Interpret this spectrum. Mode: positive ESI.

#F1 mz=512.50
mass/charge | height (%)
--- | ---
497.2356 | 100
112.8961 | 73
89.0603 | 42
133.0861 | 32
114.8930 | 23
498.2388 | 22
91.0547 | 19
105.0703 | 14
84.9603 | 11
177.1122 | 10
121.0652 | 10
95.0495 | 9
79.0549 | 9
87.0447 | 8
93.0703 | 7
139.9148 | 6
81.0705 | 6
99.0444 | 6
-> Reads as inorganic or metal-containing ion. This scan alone may not settle the call. Confidence 0.78. tR 3.3 min.

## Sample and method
Study organism: Water
Preparation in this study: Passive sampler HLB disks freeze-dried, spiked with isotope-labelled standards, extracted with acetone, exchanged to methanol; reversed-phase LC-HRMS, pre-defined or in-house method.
Material: river water passive sampler extract
Method: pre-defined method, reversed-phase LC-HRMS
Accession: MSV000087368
